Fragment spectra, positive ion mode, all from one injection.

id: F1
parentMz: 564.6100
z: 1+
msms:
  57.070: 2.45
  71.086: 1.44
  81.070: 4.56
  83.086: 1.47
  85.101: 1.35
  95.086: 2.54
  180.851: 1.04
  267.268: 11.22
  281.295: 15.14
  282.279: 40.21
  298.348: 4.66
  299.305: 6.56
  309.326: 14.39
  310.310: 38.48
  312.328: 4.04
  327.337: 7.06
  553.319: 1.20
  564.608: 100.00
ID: Fragments with one fitting formula: 95.086 C7H11+, 81.070 C6H9+, 57.070 C4H9+. No confident formula. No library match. RT = 7.4 min

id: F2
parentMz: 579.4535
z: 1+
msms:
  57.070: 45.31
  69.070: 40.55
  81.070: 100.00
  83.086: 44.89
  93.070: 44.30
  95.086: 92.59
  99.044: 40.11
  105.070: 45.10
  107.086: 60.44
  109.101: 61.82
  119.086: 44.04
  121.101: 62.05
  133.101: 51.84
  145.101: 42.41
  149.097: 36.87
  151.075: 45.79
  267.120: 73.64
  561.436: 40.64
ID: Fragments with one fitting formula: 145.101 C11H13+, 119.086 C9H11+, 109.101 C8H13+, 107.086 C8H11+, 105.070 C8H9+, 99.044 C5H7O2+, 95.086 C7H11+, 93.070 C7H9+, 83.086 C6H11+, 81.070 C6H9+, 69.070 C5H9+, 57.070 C4H9+. No confident formula. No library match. RT = 5.8 min

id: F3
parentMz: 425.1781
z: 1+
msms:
  129.135: 2.09
  140.069: 3.70
  209.078: 11.73  # C9H14NaO4+
  239.089: 18.32  # C10H16NaO5+
  425.179: 100.00  # precursor
ID: Likely formula C19H30O9 ([M+Na]+, ion C19H30NaO9+). Another ion of the same compound would help confirm this. Confidence 0.88. RT = 0.7 min

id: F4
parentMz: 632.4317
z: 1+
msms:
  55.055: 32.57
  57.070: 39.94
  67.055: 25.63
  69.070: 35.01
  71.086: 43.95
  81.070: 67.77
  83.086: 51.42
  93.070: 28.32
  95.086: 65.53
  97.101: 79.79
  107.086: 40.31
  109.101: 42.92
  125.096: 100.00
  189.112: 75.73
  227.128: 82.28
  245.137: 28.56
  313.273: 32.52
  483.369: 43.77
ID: Candidate ion formulas, none certain: C40H58NO5+ 0.59; C33H63NO8P+ 0.09. Assuming C40H58NO5+: fragment formulas: 313.273 C19H37O3+, 245.137 C12H21O5+, 227.128 C12H19O4+, 189.112 C9H17O4+, 109.101 C8H13+, 107.086 C8H11+, 97.101 C7H13+, 95.086 C7H11+, 93.070 C7H9+, 83.086 C6H11+, 81.070 C6H9+, 71.086 C5H11+, 69.070 C5H9+, 67.055 C5H7+, 57.070 C4H9+, 55.055 C4H7+. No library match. RT = 5.8 min

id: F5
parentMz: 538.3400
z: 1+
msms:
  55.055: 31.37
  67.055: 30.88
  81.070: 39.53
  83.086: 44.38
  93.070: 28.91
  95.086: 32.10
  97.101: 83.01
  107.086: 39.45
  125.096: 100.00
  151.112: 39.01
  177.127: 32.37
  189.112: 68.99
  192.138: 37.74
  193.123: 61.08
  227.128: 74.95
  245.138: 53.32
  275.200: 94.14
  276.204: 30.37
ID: Fragments with one fitting formula: 151.112 C10H15O+, 107.086 C8H11+, 97.101 C7H13+, 95.086 C7H11+, 93.070 C7H9+, 83.086 C6H11+, 81.070 C6H9+, 67.055 C5H7+, 55.055 C4H7+. Candidate ion formulas, none certain: C29H48NO8+ 0.12. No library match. RT = 5.2 min

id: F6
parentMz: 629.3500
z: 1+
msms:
  81.070: 37.13  # C6H9+
  83.086: 24.27  # C6H11+
  93.070: 32.08  # C7H9+
  95.086: 37.62  # C7H11+
  97.101: 43.82  # C7H13+
  107.086: 57.13  # C8H11+
  109.101: 41.80  # C8H13+
  119.086: 21.53  # C9H11+
  121.101: 23.06
  123.080: 21.80
  125.096: 63.04
  133.101: 50.34
  151.112: 31.30  # C10H15O+
  153.091: 23.91  # C9H13O2+
  163.112: 21.81  # C11H15O+
  189.112: 47.92  # C9H17O4+
  227.128: 100.00  # C12H19O4+
  253.143: 28.96  # C14H21O4+
ID: Likely formula C32H52O12 ([M+H]+, ion C32H53O12+). Confidence 0.73. RT = 5.0 min

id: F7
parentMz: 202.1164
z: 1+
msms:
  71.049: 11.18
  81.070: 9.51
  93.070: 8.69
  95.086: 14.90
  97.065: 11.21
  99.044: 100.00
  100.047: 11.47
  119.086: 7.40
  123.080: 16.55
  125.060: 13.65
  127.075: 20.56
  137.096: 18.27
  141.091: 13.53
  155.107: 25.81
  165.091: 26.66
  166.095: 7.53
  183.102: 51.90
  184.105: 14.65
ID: Likely formula C10H16O4 ([M+H]+, ion C10H17O4+). The selected precursor is its M+1 isotope peak. Confidence 0.81. RT = 1.5 min

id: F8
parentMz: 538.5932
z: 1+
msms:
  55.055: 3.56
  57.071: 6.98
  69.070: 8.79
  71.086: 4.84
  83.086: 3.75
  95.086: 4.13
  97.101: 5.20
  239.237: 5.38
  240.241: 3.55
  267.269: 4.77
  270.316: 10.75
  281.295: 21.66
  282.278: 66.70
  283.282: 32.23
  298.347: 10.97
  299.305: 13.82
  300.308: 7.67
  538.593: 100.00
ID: Fragments with one fitting formula: 97.101 C7H13+, 95.086 C7H11+, 83.086 C6H11+, 71.086 C5H11+, 69.070 C5H9+, 57.071 C4H9+, 55.055 C4H7+. No confident formula. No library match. RT = 7.3 min

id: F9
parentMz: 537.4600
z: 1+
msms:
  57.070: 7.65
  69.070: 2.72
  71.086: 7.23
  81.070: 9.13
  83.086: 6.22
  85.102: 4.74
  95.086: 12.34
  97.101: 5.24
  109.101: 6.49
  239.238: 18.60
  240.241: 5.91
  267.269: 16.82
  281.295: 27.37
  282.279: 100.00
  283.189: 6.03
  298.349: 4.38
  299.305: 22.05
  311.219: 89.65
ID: Fragments with one fitting formula: 109.101 C8H13+, 97.101 C7H13+, 95.086 C7H11+, 83.086 C6H11+, 81.070 C6H9+, 71.086 C5H11+, 57.070 C4H9+. No confident formula. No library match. RT = 6.7 min

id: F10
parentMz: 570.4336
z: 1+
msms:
  81.070: 92.43  # C6H9+
  93.070: 52.15  # C7H9+
  95.049: 32.54  # C6H7O+
  95.086: 59.38  # C7H11+
  107.086: 39.18  # C8H11+
  109.065: 35.35  # C7H9O+
  109.101: 53.56  # C8H13+
  119.086: 45.63  # C9H11+
  121.101: 42.85
  133.101: 50.00
  137.096: 100.00  # C9H13O+
  138.100: 38.53
  149.096: 42.58
  151.112: 70.80  # C10H15O+
  155.107: 45.95  # C9H15O2+
  261.149: 34.84
  279.163: 34.45  # C19H21NO+•
  279.192: 34.99
ID: Tentative composition C39H56NO2+. This scan alone may not settle the call. Confidence 0.57. RT = 6.0 min

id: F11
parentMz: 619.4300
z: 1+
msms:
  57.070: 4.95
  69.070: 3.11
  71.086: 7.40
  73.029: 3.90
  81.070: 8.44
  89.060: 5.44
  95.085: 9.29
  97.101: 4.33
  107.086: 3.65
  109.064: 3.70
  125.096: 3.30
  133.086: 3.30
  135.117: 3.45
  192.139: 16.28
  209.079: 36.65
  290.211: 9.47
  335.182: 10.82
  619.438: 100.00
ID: Fragments with one fitting formula: 135.117 C10H15+, 107.086 C8H11+, 97.101 C7H13+, 95.085 C7H11+, 89.060 C4H9O2+, 81.070 C6H9+, 73.029 C3H5O2+, 71.086 C5H11+, 69.070 C5H9+, 57.070 C4H9+. No confident formula. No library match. RT = 6.5 min

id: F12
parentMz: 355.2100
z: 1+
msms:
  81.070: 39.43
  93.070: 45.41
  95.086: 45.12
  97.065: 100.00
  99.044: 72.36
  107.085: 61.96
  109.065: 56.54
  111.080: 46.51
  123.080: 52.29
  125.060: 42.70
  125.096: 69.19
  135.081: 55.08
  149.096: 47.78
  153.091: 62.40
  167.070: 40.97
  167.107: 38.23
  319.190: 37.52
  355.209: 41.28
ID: Neutral losses: 2 H2O to 319.190. Fragments with one fitting formula: 125.060 C7H9O2+, 109.065 C7H9O+, 107.085 C8H11+, 99.044 C5H7O2+, 97.065 C6H9O+, 95.086 C7H11+, 93.070 C7H9+, 81.070 C6H9+. No confident formula. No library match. RT = 3.0 min

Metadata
Organism or sample type: Homo sapiens
Instrument: Q Exactive
Clinical group: healthy
Method: C18 positive ESI, Q Exactive
Material: vagina
Extract: ethanol-water (9:1)
Title: Amerindians UrbanizationGradient
Repository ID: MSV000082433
